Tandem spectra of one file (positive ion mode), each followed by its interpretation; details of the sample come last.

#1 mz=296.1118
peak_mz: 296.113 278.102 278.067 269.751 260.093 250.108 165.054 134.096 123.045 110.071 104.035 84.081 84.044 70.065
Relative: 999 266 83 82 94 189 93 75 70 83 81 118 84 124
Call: Ion formula probably C14H18NO6+. Estimated probability 0.83. tR 0.5 min.
Peaks:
  296.113 C14H18NO6+ precursor
  278.102 C14H16NO5+
  165.054 C9H9O3+
  134.096 C9H12N+
  123.045 C7H7O2+
  104.035 C3H6NO3+
  84.081 C5H10N+
  84.044 C4H6NO+
  70.065 C4H8N+

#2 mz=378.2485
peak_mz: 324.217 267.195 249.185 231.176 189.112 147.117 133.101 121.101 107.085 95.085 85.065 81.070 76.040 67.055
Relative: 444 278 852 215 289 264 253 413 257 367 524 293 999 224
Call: C18H36NO7+; most likely C18H35NO7 as [M+H]+. No structure assigned. Estimated probability 0.83. tR 2.6 min.
Peaks:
  324.217 C18H30NO4+
  267.195 C16H27O3+
  249.185 C16H25O2+
  189.112 C9H17O4+
  147.117 C11H15+
  133.101 C10H13+
  121.101 C9H13+
  107.085 C8H11+
  95.085 C7H11+
  85.065 C5H9O+
  81.070 C6H9+
  76.040 C2H6NO2+
  67.055 C5H7+

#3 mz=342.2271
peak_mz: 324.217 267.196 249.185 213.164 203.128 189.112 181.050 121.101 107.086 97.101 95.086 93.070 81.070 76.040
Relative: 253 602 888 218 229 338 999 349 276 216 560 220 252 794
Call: Mass differences fit H2O to 324.217, C2H5NO2 to 267.196. Small ions: 121.101 C9H13+, 107.086 C8H11+, 97.101 C7H13+, 95.086 C7H11+, 93.070 C7H9+, 81.070 C6H9+, 76.040 C2H6NO2+. No confident formula. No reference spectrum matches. tR 2.6 min.

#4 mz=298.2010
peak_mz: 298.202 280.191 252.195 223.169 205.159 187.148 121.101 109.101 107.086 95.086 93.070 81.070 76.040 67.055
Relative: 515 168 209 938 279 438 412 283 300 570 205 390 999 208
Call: Tentatively the lipid FA 14:2;O amide of glycine (C16H27NO4, [M+H]+). Estimated probability 0.53. tR 2.6 min.
Peaks:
  298.202 C16H28NO4+ precursor
  280.191 C16H26NO3+
  252.195 C15H26NO2+
  223.169 C14H23O2+
  205.159 C14H21O+
  187.148 C14H19+
  121.101 C9H13+
  109.101 C8H13+
  107.086 C8H11+
  95.086 C7H11+
  93.070 C7H9+
  81.070 C6H9+
  76.040 C2H6NO2+
  67.055 C5H7+

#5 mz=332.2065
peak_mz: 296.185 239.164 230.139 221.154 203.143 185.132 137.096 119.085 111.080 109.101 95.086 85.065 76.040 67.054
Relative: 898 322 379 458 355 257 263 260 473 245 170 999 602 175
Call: C16H30NO6+; most likely C16H29NO6 as [M+H]+. No structure assigned. Estimated probability 0.87. tR 2.8 min.
Peaks:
  296.185 C16H26NO4+
  239.164 C14H23O3+
  230.139 C11H20NO4+
  221.154 C14H21O2+
  203.143 C14H19O+
  185.132 C14H17+
  137.096 C9H13O+
  119.085 C9H11+
  111.080 C7H11O+
  109.101 C8H13+
  95.086 C7H11+
  85.065 C5H9O+
  76.040 C2H6NO2+
  67.054 C5H7+

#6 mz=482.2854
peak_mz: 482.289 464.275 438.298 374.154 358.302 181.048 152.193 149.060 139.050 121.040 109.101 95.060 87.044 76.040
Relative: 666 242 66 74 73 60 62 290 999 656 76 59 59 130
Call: Mass differences fit H2O to 464.275. Tentative formulas, best first: C24H40N3O7+ (score 0.80, explains 78%). If right, neutral C24H39N3O7, [M+H]+. Assuming C24H40N3O7+: fragments: 464.275 C24H38N3O6+, 149.060 C9H9O2+, 139.050 C6H7N2O2+, 121.040 C6H5N2O+, 109.101 C8H13+, 95.060 C5H7N2+, 87.044 C4H7O2+, 76.040 C2H6NO2+. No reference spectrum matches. tR 3.1 min.

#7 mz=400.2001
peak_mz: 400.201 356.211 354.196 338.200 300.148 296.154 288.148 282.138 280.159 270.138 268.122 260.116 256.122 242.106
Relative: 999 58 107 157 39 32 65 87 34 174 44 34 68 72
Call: Reads as metal adduct ion. Estimated probability 0.61. tR 3.1 min.

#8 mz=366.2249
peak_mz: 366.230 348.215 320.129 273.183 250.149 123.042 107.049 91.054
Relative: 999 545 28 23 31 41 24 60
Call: Mass differences fit H2O to 348.215. Tentative formulas, best first: C18H33NNaO5+ (score 0.71, explains 81%). If right, neutral C18H33NO5, [M+Na]+. Assuming C18H33NNaO5+: fragment formulas: 348.215 C18H31NNaO4+, 273.183 C16H26NaO2+, 123.042 C5H8NaO2+, 107.049 C7H7O+, 91.054 C7H7+. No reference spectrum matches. tR 3.4 min.

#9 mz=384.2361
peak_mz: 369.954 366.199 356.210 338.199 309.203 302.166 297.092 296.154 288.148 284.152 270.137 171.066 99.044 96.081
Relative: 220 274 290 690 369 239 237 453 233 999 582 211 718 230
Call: Small ions: 171.066 C8H11O4+, 99.044 C5H7O2+, 96.081 C6H10N+. No confident formula. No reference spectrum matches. tR 3.5 min.

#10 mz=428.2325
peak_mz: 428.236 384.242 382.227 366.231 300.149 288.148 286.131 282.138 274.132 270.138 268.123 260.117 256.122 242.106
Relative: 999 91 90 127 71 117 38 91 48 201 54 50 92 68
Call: Mass differences fit CO2 to 384.242, CH2O2 to 382.227. Tentative formulas, best first: C18H40NO6P2+ (score 0.14, explains 86%). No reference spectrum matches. tR 3.6 min.

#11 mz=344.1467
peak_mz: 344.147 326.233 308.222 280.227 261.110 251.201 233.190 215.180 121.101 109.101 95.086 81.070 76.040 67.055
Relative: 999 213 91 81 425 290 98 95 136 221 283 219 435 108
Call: Ion formula probably C17H23NNaO5+. Estimated probability 0.58. tR 3.9 min.
Peaks:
  344.147 C17H23NNaO5+ precursor
  261.110 C13H18NaO4+
  121.101 C9H13+
  109.101 C8H13+
  95.086 C7H11+
  81.070 C6H9+
  76.040 C2H6NO2+
  67.055 C5H7+

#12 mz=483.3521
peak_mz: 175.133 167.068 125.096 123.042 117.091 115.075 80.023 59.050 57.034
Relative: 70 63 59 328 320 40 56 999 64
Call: Likely PPG (8), CC(O)COC(C)COC(C)COC(C)COC(C)COC(C)COC(C)COC(C)CO (C24H50O9, [M+H]+). Estimated probability 0.86. tR 4.0 min.
Ranked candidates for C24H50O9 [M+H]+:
  0.86 PPG (8), CC(O)COC(C)COC(C)COC(C)COC(C)COC(C)COC(C)COC(C)CO
  0.14 not listed
Peaks:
  175.133 C9H19O3+
  125.096 C8H13O+
  117.091 C6H13O2+
  115.075 C6H11O2+
  59.050 C3H7O+
  57.034 C3H5O+

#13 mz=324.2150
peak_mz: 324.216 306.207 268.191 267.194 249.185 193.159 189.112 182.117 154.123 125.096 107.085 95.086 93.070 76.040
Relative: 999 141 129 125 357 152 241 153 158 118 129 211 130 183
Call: Small ions: 154.123 C9H16NO+, 125.096 C8H13O+, 107.085 C8H11+, 95.086 C7H11+, 93.070 C7H9+, 76.040 C2H6NO2+. No confident formula. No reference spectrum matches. tR 4.1 min.

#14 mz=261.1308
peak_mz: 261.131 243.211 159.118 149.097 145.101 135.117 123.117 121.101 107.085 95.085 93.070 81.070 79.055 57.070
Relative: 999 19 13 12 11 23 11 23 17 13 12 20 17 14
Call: Ion formula probably C16H21OS+. Estimated probability 0.61. tR 6.6 min.
Peaks:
  261.131 C16H21OS+ precursor
  159.118 C12H15+
  149.097 C10H13O+
  145.101 C11H13+
  135.117 C10H15+
  123.117 C9H15+
  121.101 C9H13+
  107.085 C8H11+
  95.085 C7H11+
  93.070 C7H9+
  81.070 C6H9+
  79.055 C6H7+
  57.070 C4H9+

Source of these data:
Species: Homo sapiens
Mass spectrometer: Q Exactive
Preparation in this study: Dry swabs extracted with ethanol-water or methanol-water, with sulfa drug internal standards; reverse-phase C18 LC-MS on Q Exactive, positive electrospray.
Study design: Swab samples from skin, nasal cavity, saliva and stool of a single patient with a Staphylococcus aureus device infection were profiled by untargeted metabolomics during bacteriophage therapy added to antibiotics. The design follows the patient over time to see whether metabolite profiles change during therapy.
This injection: method: C18 reverse phase, positive ESI, Q Exactive; material: skin swab; treatment: bacteriophage therapy with antibiotics; extract: ethanol-water (1:1); time: day 24; clinical group: Staphylococcus aureus device infection
Data set: Bacteriophage
MassIVE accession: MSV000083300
